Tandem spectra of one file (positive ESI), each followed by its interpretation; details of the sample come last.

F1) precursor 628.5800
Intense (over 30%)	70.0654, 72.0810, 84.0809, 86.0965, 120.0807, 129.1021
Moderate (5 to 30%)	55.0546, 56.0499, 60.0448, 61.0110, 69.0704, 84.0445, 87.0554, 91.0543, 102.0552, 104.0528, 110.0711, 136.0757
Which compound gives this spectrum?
Fragments with one fitting formula: 136.0757 C8H10NO+, 129.1021 C6H13N2O+, 120.0807 C8H10N+, 110.0711 C5H8N3+, 102.0552 C4H8NO2+, 91.0543 C7H7+, 87.0554 C3H7N2O+, 86.0965 C5H12N+, 84.0809 C5H10N+, 84.0445 C4H6NO+, 72.0810 C4H10N+, 70.0654 C4H8N+, 69.0704 C5H9+, 60.0448 C2H6NO+, 56.0499 C3H6N+, 55.0546 C4H7+. Commonly read as 136.0757 (tyrosine immonium), 120.0807 (phenylalanine immonium), 110.0711 (histidine immonium), though other structures fit. No confident formula. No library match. It comes off at 4.2 min.

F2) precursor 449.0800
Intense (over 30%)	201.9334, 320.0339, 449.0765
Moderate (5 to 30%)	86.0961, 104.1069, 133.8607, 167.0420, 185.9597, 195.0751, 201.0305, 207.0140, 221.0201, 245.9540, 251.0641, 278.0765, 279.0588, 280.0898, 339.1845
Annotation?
Fragments with one fitting formula: 104.1069 C5H14NO+, 86.0961 C5H12N+. Commonly read as 104.1069 (choline), though other structures fit. No confident formula. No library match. It comes off at 0.2 min.

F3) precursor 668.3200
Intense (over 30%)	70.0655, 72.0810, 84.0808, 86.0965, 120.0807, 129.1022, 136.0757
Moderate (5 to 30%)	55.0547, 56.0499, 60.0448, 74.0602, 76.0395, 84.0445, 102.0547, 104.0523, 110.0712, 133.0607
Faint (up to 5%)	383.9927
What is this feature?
Fragments with one fitting formula: 136.0757 C8H10NO+, 129.1022 C6H13N2O+, 120.0807 C8H10N+, 110.0712 C5H8N3+, 102.0547 C4H8NO2+, 86.0965 C5H12N+, 84.0808 C5H10N+, 84.0445 C4H6NO+, 76.0395 C2H6NO2+, 74.0602 C3H8NO+, 72.0810 C4H10N+, 70.0655 C4H8N+, 60.0448 C2H6NO+, 56.0499 C3H6N+, 55.0547 C4H7+. Commonly read as 136.0757 (tyrosine immonium), 120.0807 (phenylalanine immonium), 110.0712 (histidine immonium), though other structures fit. No confident formula. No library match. It comes off at 4.2 min.

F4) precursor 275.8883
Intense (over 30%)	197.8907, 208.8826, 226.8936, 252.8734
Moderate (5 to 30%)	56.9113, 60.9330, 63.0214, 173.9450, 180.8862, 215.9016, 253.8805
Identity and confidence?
Likely inorganic or metal-containing ion. It comes off at 0.1 min.

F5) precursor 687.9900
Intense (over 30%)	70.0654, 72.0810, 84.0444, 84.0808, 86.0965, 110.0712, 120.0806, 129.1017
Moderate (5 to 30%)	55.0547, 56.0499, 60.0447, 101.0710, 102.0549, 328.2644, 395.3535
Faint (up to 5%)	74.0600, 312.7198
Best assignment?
Fragments with one fitting formula: 120.0806 C8H10N+, 110.0712 C5H8N3+, 102.0549 C4H8NO2+, 101.0710 C4H9N2O+, 86.0965 C5H12N+, 84.0808 C5H10N+, 84.0444 C4H6NO+, 72.0810 C4H10N+, 70.0654 C4H8N+, 60.0447 C2H6NO+, 56.0499 C3H6N+, 55.0547 C4H7+. Commonly read as 120.0806 (phenylalanine immonium), 110.0712 (histidine immonium), 86.0965 (leucine or isoleucine immonium), though other structures fit. No confident formula. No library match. It comes off at 4.0 min.

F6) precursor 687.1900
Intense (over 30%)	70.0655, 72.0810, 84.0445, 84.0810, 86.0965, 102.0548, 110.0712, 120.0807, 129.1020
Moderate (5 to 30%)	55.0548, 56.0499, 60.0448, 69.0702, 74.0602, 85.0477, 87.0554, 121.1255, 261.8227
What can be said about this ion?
Fragments with one fitting formula: 129.1020 C6H13N2O+, 120.0807 C8H10N+, 110.0712 C5H8N3+, 102.0548 C4H8NO2+, 87.0554 C3H7N2O+, 86.0965 C5H12N+, 84.0810 C5H10N+, 84.0445 C4H6NO+, 74.0602 C3H8NO+, 72.0810 C4H10N+, 70.0655 C4H8N+, 69.0702 C5H9+, 60.0448 C2H6NO+, 56.0499 C3H6N+, 55.0548 C4H7+. Commonly read as 120.0807 (phenylalanine immonium), 110.0712 (histidine immonium), 86.0965 (leucine or isoleucine immonium), though other structures fit. No confident formula. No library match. It comes off at 4.0 min.

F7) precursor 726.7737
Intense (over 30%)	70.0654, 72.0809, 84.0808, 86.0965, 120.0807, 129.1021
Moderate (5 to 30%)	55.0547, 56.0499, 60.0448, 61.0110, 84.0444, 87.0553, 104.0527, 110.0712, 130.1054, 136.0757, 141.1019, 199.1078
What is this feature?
Fragments with one fitting formula: 141.1019 C7H13N2O+, 136.0757 C8H10NO+, 129.1021 C6H13N2O+, 120.0807 C8H10N+, 110.0712 C5H8N3+, 87.0553 C3H7N2O+, 86.0965 C5H12N+, 84.0808 C5H10N+, 84.0444 C4H6NO+, 72.0809 C4H10N+, 70.0654 C4H8N+, 60.0448 C2H6NO+, 56.0499 C3H6N+, 55.0547 C4H7+. Commonly read as 136.0757 (tyrosine immonium), 120.0807 (phenylalanine immonium), 110.0712 (histidine immonium), though other structures fit. No confident formula. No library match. It comes off at 4.2 min.

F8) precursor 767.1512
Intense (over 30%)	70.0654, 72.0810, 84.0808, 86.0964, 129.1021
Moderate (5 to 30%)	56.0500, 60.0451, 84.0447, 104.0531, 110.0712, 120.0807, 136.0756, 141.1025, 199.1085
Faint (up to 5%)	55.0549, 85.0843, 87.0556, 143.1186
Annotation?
Fragments with one fitting formula: 141.1025 C7H13N2O+, 136.0756 C8H10NO+, 129.1021 C6H13N2O+, 120.0807 C8H10N+, 110.0712 C5H8N3+, 86.0964 C5H12N+, 84.0808 C5H10N+, 84.0447 C4H6NO+, 72.0810 C4H10N+, 70.0654 C4H8N+, 56.0500 C3H6N+. Commonly read as 136.0756 (tyrosine immonium), 120.0807 (phenylalanine immonium), 110.0712 (histidine immonium), though other structures fit. No confident formula. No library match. It comes off at 4.2 min.

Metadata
Organism: Mus musculus
Mass spectrometer: Q Exactive
Study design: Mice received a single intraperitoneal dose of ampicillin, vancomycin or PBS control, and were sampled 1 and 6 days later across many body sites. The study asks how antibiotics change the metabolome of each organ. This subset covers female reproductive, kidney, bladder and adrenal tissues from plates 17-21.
Sex: female
Extract: methanol-water (1:1)
Method: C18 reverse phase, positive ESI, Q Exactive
Material: uterine cervix
Project: ABX 3D Mouse Plates 17-21
Tags: Antibiotics, mouse models
